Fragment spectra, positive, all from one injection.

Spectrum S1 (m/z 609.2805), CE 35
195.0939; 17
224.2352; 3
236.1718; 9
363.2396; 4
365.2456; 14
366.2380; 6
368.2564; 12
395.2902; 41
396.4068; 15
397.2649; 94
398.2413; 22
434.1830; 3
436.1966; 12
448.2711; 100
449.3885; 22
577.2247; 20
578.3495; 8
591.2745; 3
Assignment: Best ion formula, uncertain: C33H41N2O9+. A better scan would help confirm this. RT 54.3 min.

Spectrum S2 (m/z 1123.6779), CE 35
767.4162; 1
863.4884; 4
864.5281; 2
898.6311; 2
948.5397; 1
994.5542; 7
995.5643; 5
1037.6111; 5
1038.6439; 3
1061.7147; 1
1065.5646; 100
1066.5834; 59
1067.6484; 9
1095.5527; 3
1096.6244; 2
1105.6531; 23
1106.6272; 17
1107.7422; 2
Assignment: Best ion formula, uncertain: C60H92N8NaO11+. A better scan would help confirm this. Much of the strong signal is not assigned to this ion. RT 54.2 min.

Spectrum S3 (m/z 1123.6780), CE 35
863.4977; 3
864.4673; 1
898.4841; 2
911.6359; 1
948.4568; 2
994.5912; 8
995.6050; 4
1037.6437; 4
1038.6100; 2
1061.7666; 1
1065.6646; 100
1066.6053; 58
1067.7500; 9
1095.6621; 3
1096.6105; 2
1105.6526; 21
1106.6555; 13 C60H89N7NaO11+ (loss of NH3)
1107.7150; 2
Assignment: Tentatively Aureobasidin A, CCC(C)C1NC(=O)C2CCCN2C(=O)C(Cc2ccccc2)N(C)C(=O)C(Cc2ccccc2)NC(=O)C(C(C)C)N(C)C(=O)C(C(C)CC)OC(=O)C(C(C)(C)O)N(C)C(=O)C(CC(C)C)NC(=O)C(C(C)C)N(C)C1=O or a related isomer (C60H92N8O11, [M+Na]+). A better scan would help confirm this. Estimated probability 0.67. RT 54.3 min.
Chance of each structure for C60H92N8O11 [M+Na]+: Aureobasidin A, CCC(C)C1NC(=O)C2CCCN2C(=O)C(Cc2ccccc2)N(C)C(=O)C(Cc2ccccc2)NC(=O)C(C(C)C)N(C)C(=O)C(C(C)CC)OC(=O)C(C(C)(C)O)N(C)C(=O)C(CC(C)C)NC(=O)C(C(C)C)N(C)C1=O 0.14; something else 0.86

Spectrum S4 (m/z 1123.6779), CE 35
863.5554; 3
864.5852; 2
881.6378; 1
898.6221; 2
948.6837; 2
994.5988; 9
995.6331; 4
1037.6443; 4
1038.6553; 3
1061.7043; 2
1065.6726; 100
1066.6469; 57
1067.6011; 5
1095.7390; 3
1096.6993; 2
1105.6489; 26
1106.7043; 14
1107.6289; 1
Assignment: Tentatively Aureobasidin A, CCC(C)C1NC(=O)C2CCCN2C(=O)C(Cc2ccccc2)N(C)C(=O)C(Cc2ccccc2)NC(=O)C(C(C)C)N(C)C(=O)C(C(C)CC)OC(=O)C(C(C)(C)O)N(C)C(=O)C(CC(C)C)NC(=O)C(C(C)C)N(C)C1=O or a related isomer (C60H92N8O11, [M+Na]+). A better scan would help confirm this. Estimated probability 0.67. RT 54.2 min.
Chance of each structure for C60H92N8O11 [M+Na]+: Aureobasidin A, CCC(C)C1NC(=O)C2CCCN2C(=O)C(Cc2ccccc2)N(C)C(=O)C(Cc2ccccc2)NC(=O)C(C(C)C)N(C)C(=O)C(C(C)CC)OC(=O)C(C(C)(C)O)N(C)C(=O)C(CC(C)C)NC(=O)C(C(C)C)N(C)C1=O 0.14; something else 0.86

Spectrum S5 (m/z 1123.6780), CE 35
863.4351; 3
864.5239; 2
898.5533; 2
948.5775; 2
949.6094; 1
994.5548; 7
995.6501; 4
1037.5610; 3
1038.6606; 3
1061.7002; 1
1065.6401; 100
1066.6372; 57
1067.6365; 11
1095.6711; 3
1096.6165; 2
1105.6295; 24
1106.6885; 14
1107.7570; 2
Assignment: Best ion formula, uncertain: C60H92N8NaO11+. RT 54.3 min.

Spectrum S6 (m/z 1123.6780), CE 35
863.4099; 3
864.4685; 2
898.5131; 2
899.6608; 1
948.5804; 1
994.5408; 8
995.6050; 4
1037.5935; 4 C56H82N6NaO11+ (loss of C4H10N2)
1038.6519; 3
1061.6239; 1
1065.6067; 100 C56H82N8NaO11+ (loss of C4H10)
1066.6637; 62
1067.6973; 7
1095.5732; 3
1096.6426; 2
1105.5894; 24
1106.6263; 16
1107.6934; 2
Assignment: Tentatively Aureobasidin A, CCC(C)C1NC(=O)C2CCCN2C(=O)C(Cc2ccccc2)N(C)C(=O)C(Cc2ccccc2)NC(=O)C(C(C)C)N(C)C(=O)C(C(C)CC)OC(=O)C(C(C)(C)O)N(C)C(=O)C(CC(C)C)NC(=O)C(C(C)C)N(C)C1=O or a related isomer (C60H92N8O11, [M+Na]+). A better scan would help confirm this. Estimated probability 0.67. RT 54.3 min.
Chance of each structure for C60H92N8O11 [M+Na]+: Aureobasidin A, CCC(C)C1NC(=O)C2CCCN2C(=O)C(Cc2ccccc2)N(C)C(=O)C(Cc2ccccc2)NC(=O)C(C(C)C)N(C)C(=O)C(C(C)CC)OC(=O)C(C(C)(C)O)N(C)C(=O)C(CC(C)C)NC(=O)C(C(C)C)N(C)C1=O 0.14; something else 0.86

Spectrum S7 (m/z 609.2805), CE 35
195.0668; 19 C10H11O4+
224.1785; 3
236.1378; 10
363.2062; 3
365.2579; 14 C24H33N2O+
366.3179; 6
368.1973; 13
395.2262; 36
396.2662; 10
397.2833; 100 C25H37N2O2+
398.2437; 24
436.1031; 17 C23H18NO8+
448.2198; 96
449.1988; 21
577.2370; 22
578.2502; 7
591.3371; 3
592.4815; 3
Assignment: [M+H]+ of C33H40N2O9; best candidate, uncertain: Reserpine, COC(=O)C1C2CC3c4[nH]c5cc(OC)ccc5c4CCN3CC2CC(OC(=O)c2cc(OC)c(OC)c(OC)c2)C1OC. A better scan would help confirm this. Estimated probability 0.50. RT 54.3 min.
Chance of each structure for C33H40N2O9 [M+H]+: Reserpine, COC(=O)C1C2CC3c4[nH]c5cc(OC)ccc5c4CCN3CC2CC(OC(=O)c2cc(OC)c(OC)c(OC)c2)C1OC 0.50; Methoserpidine, COC(=O)C1C2CC3c4[nH]c5ccc(OC)cc5c4CCN3CC2CC(OC(=O)c2cc(OC)c(OC)c(OC)c2)C1OC 0.14; COC(=O)C1=C(OC)C(OC(=O)c2cc(OC)c(OC)c(OC)c2)CC2CN3CCC4c5ccc(OC)cc5NC4C3CC12 0.03; something else 0.33

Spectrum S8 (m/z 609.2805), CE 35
174.1804; 4
195.0260; 19 C4H7N2O7+
224.1012; 4
236.1336; 9
363.2300; 6
365.2023; 16 C26H25N2+
366.2656; 4
368.2327; 11
395.2601; 41 C26H35O3+
397.2834; 87 C25H37N2O2+
398.3387; 23
434.2214; 4
436.1567; 16 C21H26NO9+
448.2209; 100
449.2700; 23 C29H37O4+
577.2871; 26
578.2812; 9
592.3196; 3
Assignment: [M+H]+ of C33H40N2O9; best candidate, uncertain: Reserpine, COC(=O)C1C2CC3c4[nH]c5cc(OC)ccc5c4CCN3CC2CC(OC(=O)c2cc(OC)c(OC)c(OC)c2)C1OC. A better scan would help confirm this. Estimated probability 0.57. RT 54.2 min.
Chance of each structure for C33H40N2O9 [M+H]+: Reserpine, COC(=O)C1C2CC3c4[nH]c5cc(OC)ccc5c4CCN3CC2CC(OC(=O)c2cc(OC)c(OC)c(OC)c2)C1OC 0.57; Methoserpidine, COC(=O)C1C2CC3c4[nH]c5ccc(OC)cc5c4CCN3CC2CC(OC(=O)c2cc(OC)c(OC)c(OC)c2)C1OC 0.04; something else 0.39

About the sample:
Study organism: Cucurbita maxima
Acquired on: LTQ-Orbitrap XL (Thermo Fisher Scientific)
This injection: organism: Cucurbita maxima; isolate: KDRI2022_SE67_CM0001; treatment: boiled; tissue: fruit
Study: LC-MS analysis of boiled squash
